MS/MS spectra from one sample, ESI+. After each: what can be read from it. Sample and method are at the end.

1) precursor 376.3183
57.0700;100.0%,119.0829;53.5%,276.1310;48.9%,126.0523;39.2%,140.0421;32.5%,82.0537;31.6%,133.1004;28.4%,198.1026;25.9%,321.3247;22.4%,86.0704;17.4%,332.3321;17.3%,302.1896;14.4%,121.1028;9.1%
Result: Fragments with one fitting formula: 133.1004 C10H13+, 86.0704 C3H8N3+, 57.0700 C4H9+. Eluted at 5.3 min.

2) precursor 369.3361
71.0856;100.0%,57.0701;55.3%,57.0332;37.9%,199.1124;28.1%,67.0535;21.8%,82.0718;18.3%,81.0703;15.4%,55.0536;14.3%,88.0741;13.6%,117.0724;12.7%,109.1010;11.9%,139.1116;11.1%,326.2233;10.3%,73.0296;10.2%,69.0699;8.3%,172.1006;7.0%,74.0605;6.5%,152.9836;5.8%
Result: Likely formula C23H44O3 ([M+H]+, ion C23H45O3+). Eluted at 5.4 min.
Peak formulas, by exact mass: 139.1116 = C9H15O+; 109.1010 = C8H13+; 81.0703 = C6H9+; 71.0856 = C5H11+; 69.0699 = C5H9+; 67.0535 = C5H7+; 57.0701 = C4H9+; 57.0332 = C3H5O+; 55.0536 = C4H7+

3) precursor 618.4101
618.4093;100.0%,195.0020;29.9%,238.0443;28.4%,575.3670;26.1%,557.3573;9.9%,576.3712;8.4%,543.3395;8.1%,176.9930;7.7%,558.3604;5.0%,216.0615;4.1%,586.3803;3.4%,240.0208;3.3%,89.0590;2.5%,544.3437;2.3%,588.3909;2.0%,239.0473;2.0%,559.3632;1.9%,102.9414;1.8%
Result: Ion formula probably C30H62NNaO8P+. Likely class: Glycerophospholipids. Eluted at 6.0 min.
Peak formulas, by exact mass: 618.4093 = precursor; 586.3803 = C29H58NNaO7P+ (loss of CH4O); 575.3670 = C28H57NaO8P+ (loss of C2H5N); 557.3573 = C28H55NaO7P+ (loss of C2H7NO); 543.3395 = C27H53NaO7P+ (loss of C3H9NO); 238.0443 = C5H14NNaO6P+; 195.0020 = C3H9NaO6P+

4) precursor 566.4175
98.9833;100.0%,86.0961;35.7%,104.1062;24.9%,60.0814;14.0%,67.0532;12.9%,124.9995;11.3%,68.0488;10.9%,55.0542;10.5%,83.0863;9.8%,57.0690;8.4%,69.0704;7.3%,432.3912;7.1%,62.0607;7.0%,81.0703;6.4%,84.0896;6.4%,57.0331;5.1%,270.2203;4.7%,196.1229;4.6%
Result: Probably LPC 21:0, C29H60NO7P, as [M+H]+. Eluted at 5.7 min.
Peak formulas, by exact mass: 270.2203 = C19H28N+; 124.9995 = C2H6O4P+; 104.1062 = C5H14NO+; 98.9833 = H4O4P+; 86.0961 = C5H12N+; 81.0703 = C6H9+; 69.0704 = C5H9+; 68.0488 = C4H6N+; 67.0532 = C5H7+; 62.0607 = C2H8NO+; 60.0814 = C3H10N+; 57.0690 = C4H9+; 57.0331 = C3H5O+; 55.0542 = C4H7+

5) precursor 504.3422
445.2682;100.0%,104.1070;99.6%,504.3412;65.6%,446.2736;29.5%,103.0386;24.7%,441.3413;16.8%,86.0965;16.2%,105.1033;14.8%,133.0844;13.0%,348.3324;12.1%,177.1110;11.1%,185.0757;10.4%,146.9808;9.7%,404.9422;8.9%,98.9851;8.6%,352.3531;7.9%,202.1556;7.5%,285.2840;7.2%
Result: A weak lead: LPC O-16:0, C24H52NO6P, [M+Na]+. Eluted at 5.7 min.
Peak formulas, by exact mass: 504.3412 = precursor; 445.2682 = C21H43NaO6P+ (loss of C3H9N); 146.9808 = C2H5NaO4P+; 104.1070 = C5H14NO+; 103.0386 = C4H7O3+; 86.0965 = C5H12N+

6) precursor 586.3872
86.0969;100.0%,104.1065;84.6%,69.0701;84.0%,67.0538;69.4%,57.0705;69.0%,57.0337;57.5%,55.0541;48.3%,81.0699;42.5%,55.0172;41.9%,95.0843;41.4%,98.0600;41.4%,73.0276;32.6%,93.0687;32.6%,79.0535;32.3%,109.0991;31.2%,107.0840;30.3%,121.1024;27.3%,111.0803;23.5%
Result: A weak lead: LPE 26:4, C31H56NO7P, [M+H]+. A better scan would help confirm this. Eluted at 6.4 min.
Peak formulas, by exact mass: 111.0803 = C7H11O+; 104.1065 = C5H14NO+; 98.0600 = C5H8NO+; 95.0843 = C7H11+; 93.0687 = C7H9+; 86.0969 = C5H12N+; 81.0699 = C6H9+; 79.0535 = C6H7+; 73.0276 = C3H5O2+; 69.0701 = C5H9+; 67.0538 = C5H7+; 57.0705 = C4H9+; 57.0337 = C3H5O+; 55.0541 = C4H7+; 55.0172 = C3H3O+

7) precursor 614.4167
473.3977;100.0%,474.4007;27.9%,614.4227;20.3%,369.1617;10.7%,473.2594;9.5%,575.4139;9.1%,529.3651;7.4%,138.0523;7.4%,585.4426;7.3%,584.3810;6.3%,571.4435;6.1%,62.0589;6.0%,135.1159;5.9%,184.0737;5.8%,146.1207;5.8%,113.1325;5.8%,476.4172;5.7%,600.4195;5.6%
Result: Ion formula probably C33H61NO7P+. Likely class: Glycerophospholipids. Eluted at 6.4 min.
Peak formulas, by exact mass: 614.4227 = precursor; 529.3651 = C29H54O6P+ (loss of C4H7NO); 473.3977 = C31H53O3+; 184.0737 = C5H15NO4P+; 135.1159 = C10H15+; 113.1325 = C8H17+; 62.0589 = C2H8NO+

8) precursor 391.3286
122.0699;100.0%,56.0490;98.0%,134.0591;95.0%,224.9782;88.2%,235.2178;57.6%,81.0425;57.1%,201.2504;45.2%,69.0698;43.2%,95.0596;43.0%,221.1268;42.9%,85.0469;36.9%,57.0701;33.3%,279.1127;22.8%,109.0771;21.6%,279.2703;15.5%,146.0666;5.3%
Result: Fragments with one fitting formula: 95.0596 C5H7N2+, 69.0698 C5H9+, 57.0701 C4H9+, 56.0490 C3H6N+. Eluted at 5.9 min.

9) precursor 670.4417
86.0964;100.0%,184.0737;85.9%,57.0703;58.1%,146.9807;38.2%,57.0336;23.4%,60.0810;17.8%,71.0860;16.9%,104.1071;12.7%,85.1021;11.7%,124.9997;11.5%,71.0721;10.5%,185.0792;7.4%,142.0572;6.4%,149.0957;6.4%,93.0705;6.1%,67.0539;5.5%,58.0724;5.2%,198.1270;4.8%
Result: Probably PC 26:1, C34H66NO8P, as [M+Na]+. A better scan would help confirm this. Eluted at 5.4 min.
Peak formulas, by exact mass: 198.1270 = C14H16N+; 149.0957 = C10H13O+; 146.9807 = C2H5NaO4P+; 104.1071 = C5H14NO+; 93.0705 = C7H9+; 86.0964 = C5H12N+; 71.0860 = C5H11+; 67.0539 = C5H7+; 60.0810 = C3H10N+; 57.0703 = C4H9+; 57.0336 = C3H5O+

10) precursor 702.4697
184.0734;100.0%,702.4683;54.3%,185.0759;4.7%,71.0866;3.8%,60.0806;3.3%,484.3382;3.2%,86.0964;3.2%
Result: Ion formula probably C37H69NO9P+. Eluted at 6.0 min.
Peak formulas, by exact mass: 702.4683 = precursor; 184.0734 = C5H15NO4P+

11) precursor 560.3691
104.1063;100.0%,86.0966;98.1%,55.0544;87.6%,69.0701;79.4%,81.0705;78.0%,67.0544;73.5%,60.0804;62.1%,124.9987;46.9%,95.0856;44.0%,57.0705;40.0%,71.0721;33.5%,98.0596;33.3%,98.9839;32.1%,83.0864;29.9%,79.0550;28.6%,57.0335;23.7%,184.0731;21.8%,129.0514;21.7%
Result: Fragments with one fitting formula: 104.1063 C5H14NO+, 95.0856 C7H11+, 86.0966 C5H12N+, 81.0705 C6H9+, 79.0550 C6H7+, 69.0701 C5H9+, 67.0544 C5H7+, 60.0804 C3H10N+, 57.0705 C4H9+, 57.0335 C3H5O+, 55.0544 C4H7+. Formula candidates: C27H56NNaO7P+ 0.19. Eluted at 6.0 min.

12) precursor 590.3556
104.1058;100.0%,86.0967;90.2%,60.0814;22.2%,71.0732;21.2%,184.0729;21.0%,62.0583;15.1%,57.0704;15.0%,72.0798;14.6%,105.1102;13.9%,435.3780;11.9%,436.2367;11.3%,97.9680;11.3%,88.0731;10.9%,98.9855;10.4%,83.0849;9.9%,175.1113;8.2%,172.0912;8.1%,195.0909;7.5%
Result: Fragments with one fitting formula: 104.1058 C5H14NO+, 86.0967 C5H12N+, 83.0849 C6H11+, 72.0798 C4H10N+, 60.0814 C3H10N+, 57.0704 C4H9+. Eluted at 5.5 min.

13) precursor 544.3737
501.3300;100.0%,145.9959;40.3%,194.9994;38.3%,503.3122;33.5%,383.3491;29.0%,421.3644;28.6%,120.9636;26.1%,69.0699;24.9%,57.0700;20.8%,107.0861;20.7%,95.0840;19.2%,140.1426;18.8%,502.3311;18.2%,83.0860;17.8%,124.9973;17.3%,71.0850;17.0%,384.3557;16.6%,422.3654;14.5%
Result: A weak lead: LPE O-22:1, C27H56NO6P, [M+Na]+. Eluted at 6.2 min.
Peak formulas, by exact mass: 501.3300 = C25H51NaO6P+ (loss of C2H5N); 421.3644 = C25H50NaO3+; 383.3491 = C24H47O3+; 140.1426 = C9H18N+; 107.0861 = C8H11+; 83.0860 = C6H11+; 71.0850 = C5H11+; 69.0699 = C5H9+; 57.0700 = C4H9+

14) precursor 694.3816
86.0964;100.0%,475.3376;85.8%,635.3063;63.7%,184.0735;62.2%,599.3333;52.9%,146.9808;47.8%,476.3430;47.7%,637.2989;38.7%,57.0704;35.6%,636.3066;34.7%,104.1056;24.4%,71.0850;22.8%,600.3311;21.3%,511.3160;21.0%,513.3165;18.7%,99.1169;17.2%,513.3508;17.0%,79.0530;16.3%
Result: Neutral losses: C3H9N to 635.3063. Fragments with one fitting formula: 99.1169 C7H15+, 86.0964 C5H12N+, 71.0850 C5H11+, 57.0704 C4H9+. Eluted at 5.1 min.

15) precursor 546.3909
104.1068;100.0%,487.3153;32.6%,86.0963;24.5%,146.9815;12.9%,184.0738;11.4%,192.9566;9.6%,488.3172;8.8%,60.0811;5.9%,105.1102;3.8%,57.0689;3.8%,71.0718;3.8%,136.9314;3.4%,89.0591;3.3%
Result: [M+Na]+ of C27H58NO6P; a weak lead is Edelfosine, CCCCCCCCCCCCCCCCCCOCC(COP(=O)([O-])OCC[N+](C)(C)C)OC or something close to it. Likely class: Glycerophospholipids. Eluted at 5.4 min.
Structure candidates for C27H58NO6P [M+Na]+, most likely first: 59% Edelfosine, CCCCCCCCCCCCCCCCCCOCC(COP(=O)([O-])OCC[N+](C)(C)C)OC; 41% something else
Peak formulas, by exact mass: 487.3153 = C24H49NaO6P+ (loss of C3H9N); 146.9815 = C2H5NaO4P+; 104.1068 = C5H14NO+; 86.0963 = C5H12N+; 60.0811 = C3H10N+

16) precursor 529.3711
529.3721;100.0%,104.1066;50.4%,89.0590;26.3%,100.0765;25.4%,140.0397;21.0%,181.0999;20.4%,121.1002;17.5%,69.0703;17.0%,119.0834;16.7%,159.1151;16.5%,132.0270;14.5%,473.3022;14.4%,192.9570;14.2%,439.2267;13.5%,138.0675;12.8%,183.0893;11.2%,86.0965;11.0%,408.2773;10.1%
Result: Fragments with one fitting formula: 121.1002 C9H13+, 104.1066 C5H14NO+, 89.0590 C4H9O2+, 86.0965 C5H12N+, 69.0703 C5H9+. Eluted at 5.9 min.

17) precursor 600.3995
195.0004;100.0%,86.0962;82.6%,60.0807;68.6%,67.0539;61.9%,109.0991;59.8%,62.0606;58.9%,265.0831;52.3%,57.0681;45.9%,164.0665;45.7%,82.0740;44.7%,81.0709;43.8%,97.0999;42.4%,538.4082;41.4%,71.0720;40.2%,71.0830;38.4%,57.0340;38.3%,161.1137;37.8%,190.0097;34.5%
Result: Fragments with one fitting formula: 97.0999 C7H13+, 86.0962 C5H12N+, 67.0539 C5H7+, 62.0606 C2H8NO+, 60.0807 C3H10N+, 57.0340 C3H5O+. Eluted at 6.5 min.

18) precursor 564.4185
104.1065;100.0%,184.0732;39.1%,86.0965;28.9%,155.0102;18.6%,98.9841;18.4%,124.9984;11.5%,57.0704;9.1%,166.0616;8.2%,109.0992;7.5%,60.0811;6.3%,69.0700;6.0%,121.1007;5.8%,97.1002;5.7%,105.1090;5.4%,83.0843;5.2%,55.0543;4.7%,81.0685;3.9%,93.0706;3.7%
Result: Fragments with one fitting formula: 121.1007 C9H13+, 104.1065 C5H14NO+, 97.1002 C7H13+, 86.0965 C5H12N+, 83.0843 C6H11+, 69.0700 C5H9+, 60.0811 C3H10N+, 57.0704 C4H9+. Eluted at 6.4 min.

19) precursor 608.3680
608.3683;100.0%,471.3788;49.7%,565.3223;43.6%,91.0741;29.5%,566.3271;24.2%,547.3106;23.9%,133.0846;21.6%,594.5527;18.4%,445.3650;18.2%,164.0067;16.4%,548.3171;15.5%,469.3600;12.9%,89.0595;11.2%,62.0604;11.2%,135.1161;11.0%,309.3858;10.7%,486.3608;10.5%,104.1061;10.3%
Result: A weak lead: LPE 26:4, C31H56NO7P, [M+Na]+. This ion alone may not settle the call. Eluted at 6.4 min.
Peak formulas, by exact mass: 608.3683 = precursor; 565.3223 = C29H51NaO7P+ (loss of C2H5N); 471.3788 = C29H52NaO3+; 164.0067 = C6H5NaO4+•; 135.1161 = C10H15+; 104.1061 = C5H14NO+; 91.0741 = C4H11O2+; 62.0604 = C2H8NO+

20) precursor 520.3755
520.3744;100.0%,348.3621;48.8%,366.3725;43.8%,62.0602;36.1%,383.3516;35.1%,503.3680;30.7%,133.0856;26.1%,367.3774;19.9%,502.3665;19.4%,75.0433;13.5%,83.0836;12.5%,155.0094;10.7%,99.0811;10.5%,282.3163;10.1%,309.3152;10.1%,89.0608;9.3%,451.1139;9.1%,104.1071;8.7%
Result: Formula candidates: C27H55NO6P+ 0.89. The first would be C27H54NO6P as [M+H]+. If C27H55NO6P+: assigned ions: 502.3665 C27H53NO5P+, 383.3516 C24H47O3+, 366.3725 C24H48NO+, 348.3621 C24H46N+, 309.3152 C21H41O+, 282.3163 C19H40N+, 155.0094 C3H8O5P+, 104.1071 C5H14NO+, 99.0811 C6H11O+, 75.0433 C3H7O2+, 62.0602 C2H8NO+. Eluted at 6.3 min.

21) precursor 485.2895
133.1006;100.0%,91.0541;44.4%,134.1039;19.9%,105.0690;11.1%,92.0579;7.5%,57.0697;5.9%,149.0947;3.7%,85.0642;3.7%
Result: [M+H]+ of C29H40O6, probably CCCc1ccc(C2OC(C(O)CO)C3OC(c4ccc(CCC)cc4)OC(CCC)C3O2)cc1. Eluted at 5.7 min.
Structure candidates for C29H40O6 [M+H]+, most likely first: 84% CCCc1ccc(C2OC(C(O)CO)C3OC(c4ccc(CCC)cc4)OC(CCC)C3O2)cc1; 16% something else
Peak formulas, by exact mass: 133.1006 = C10H13+; 105.0690 = C8H9+; 91.0541 = C7H7+ benzyl/tropylium; 57.0697 = C4H9+

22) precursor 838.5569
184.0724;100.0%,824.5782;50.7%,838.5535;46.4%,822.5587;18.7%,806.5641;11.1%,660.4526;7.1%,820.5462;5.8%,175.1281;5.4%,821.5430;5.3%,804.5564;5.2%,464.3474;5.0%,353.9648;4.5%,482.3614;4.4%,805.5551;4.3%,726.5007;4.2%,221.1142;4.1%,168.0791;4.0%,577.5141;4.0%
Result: Likely formula C46H80NO10P ([M+H]+, ion C46H81NO10P+). Eluted at 6.4 min.
Peak formulas, by exact mass: 838.5535 = precursor; 820.5462 = C46H79NO9P+ (loss of H2O); 726.5007 = C40H73NO8P+; 577.5141 = C37H69O4+; 464.3474 = C24H51NO5P+; 184.0724 = C5H15NO4P+

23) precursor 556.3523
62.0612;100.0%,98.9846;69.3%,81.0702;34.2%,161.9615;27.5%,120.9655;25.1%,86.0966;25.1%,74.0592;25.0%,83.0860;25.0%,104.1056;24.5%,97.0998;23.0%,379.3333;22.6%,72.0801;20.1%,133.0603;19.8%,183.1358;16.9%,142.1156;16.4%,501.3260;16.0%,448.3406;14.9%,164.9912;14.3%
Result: Fragments with one fitting formula: 86.0966 C5H12N+, 83.0860 C6H11+, 81.0702 C6H9+, 74.0592 C3H8NO+, 72.0801 C4H10N+. Eluted at 6.3 min.

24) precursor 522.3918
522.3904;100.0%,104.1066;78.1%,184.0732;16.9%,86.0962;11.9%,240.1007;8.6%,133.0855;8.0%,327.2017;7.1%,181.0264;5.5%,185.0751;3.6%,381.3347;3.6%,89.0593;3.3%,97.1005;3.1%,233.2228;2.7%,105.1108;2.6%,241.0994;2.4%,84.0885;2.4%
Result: A weak lead: LPC O-19:1, C27H56NO6P, [M+H]+. Eluted at 5.3 min.
Peak formulas, by exact mass: 522.3904 = precursor; 381.3347 = C24H45O3+; 184.0732 = C5H15NO4P+; 181.0264 = C5H10O5P+; 104.1066 = C5H14NO+; 86.0962 = C5H12N+

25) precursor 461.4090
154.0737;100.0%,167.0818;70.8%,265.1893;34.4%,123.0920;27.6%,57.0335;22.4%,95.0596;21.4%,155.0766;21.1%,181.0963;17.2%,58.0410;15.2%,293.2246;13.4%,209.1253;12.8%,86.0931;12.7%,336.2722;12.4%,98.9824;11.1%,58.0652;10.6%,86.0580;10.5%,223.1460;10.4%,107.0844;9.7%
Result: Fragments with one fitting formula: 123.0920 C7H11N2+, 107.0844 C8H11+, 95.0596 C5H7N2+, 58.0652 C3H8N+, 57.0335 C3H5O+. Formula candidates: C29H53N2O2+ 0.16. Eluted at 6.2 min.

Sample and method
Source: Tunicata
Mass spectrometer: 6545 Q-TOF LC/MS
Preparation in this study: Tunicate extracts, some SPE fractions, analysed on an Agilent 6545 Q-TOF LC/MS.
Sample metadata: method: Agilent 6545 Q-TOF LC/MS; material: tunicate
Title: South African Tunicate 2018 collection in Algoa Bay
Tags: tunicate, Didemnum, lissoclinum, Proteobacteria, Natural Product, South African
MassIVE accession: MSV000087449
